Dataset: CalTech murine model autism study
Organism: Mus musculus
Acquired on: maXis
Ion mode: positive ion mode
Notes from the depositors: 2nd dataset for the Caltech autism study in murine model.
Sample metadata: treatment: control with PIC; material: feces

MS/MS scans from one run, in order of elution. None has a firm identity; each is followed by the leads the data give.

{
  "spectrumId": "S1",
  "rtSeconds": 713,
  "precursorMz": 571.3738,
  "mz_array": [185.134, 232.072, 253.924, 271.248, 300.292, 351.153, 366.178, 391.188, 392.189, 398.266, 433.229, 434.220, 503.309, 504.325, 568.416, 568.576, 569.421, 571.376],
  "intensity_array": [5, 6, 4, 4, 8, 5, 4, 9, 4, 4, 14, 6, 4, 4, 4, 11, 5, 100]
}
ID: Precursor loses C5H8 to 503.309.

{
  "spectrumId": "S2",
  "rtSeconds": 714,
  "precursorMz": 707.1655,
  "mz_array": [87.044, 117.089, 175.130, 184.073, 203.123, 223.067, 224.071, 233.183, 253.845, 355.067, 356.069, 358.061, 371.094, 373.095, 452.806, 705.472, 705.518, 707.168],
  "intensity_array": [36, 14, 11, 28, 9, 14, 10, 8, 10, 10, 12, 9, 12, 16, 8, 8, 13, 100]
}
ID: Fragments with one fitting formula: 87.044 C4H7O2+.

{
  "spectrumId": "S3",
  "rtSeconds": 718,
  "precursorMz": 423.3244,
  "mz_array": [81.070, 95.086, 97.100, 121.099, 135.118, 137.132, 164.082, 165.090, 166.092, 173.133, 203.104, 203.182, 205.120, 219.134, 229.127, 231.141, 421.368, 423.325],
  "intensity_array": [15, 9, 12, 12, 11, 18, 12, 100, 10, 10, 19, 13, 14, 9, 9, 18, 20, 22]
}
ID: Ion formula probably C29H43O2+. Likely class: Prenol lipids.
Candidates, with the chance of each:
- Vatiquinone, CC(C)=CCCC(C)=CCCC(C)=CCCC(C)(O)CCC1=C(C)C(=O)C(C)=C(C)C1=O as [M+H-H2O]+, p=30%
- CC(C)=CCCC(C)=CC=CC(C)=CCCC1(C)CCc2c(C)c(O)c(C)c(C)c2O1 as [M+H]+, p=14%
- none of these, p=56%
Peak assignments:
- 423.325 C29H43O2+ precursor
- 165.090 C10H13O2+
- 164.082 C10H12O2+•
- 137.132 C10H17+
- 97.100 C7H13+
- 81.070 C6H9+

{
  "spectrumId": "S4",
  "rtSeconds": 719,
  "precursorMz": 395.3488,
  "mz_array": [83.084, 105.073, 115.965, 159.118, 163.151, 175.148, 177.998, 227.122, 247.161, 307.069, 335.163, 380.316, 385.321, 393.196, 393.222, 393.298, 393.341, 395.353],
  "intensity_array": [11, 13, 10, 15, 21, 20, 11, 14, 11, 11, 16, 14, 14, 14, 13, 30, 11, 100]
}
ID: Fragments with one fitting formula: 83.084 C6H11+.

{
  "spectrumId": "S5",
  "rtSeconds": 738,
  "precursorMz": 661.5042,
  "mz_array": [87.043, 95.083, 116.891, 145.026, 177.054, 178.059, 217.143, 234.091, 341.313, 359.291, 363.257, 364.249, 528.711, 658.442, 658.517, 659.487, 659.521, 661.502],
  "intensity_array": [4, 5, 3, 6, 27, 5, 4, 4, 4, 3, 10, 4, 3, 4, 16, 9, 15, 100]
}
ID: Fragments with one fitting formula: 87.043 C4H7O2+.

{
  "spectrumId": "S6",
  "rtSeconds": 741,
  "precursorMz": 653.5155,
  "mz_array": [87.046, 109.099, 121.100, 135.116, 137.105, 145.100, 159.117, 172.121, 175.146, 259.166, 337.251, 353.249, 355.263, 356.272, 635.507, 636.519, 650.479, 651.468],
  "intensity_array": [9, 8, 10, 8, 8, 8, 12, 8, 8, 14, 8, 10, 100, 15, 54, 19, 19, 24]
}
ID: Fragments with one fitting formula: 159.117 C12H15+, 135.116 C10H15+, 121.100 C9H13+.

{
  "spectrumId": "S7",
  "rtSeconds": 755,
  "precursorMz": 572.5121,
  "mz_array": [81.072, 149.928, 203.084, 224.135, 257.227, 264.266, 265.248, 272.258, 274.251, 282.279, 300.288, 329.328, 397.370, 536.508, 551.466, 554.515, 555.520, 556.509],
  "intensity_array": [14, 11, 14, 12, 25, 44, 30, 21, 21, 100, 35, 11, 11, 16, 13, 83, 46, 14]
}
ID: Unknown.

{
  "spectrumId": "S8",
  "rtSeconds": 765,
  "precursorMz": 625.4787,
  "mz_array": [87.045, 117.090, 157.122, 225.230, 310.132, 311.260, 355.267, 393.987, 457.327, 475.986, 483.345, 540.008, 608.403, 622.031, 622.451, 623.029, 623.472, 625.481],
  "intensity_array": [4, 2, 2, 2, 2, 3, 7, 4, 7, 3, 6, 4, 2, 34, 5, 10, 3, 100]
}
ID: Fragments with one fitting formula: 157.122 C9H17O2+.
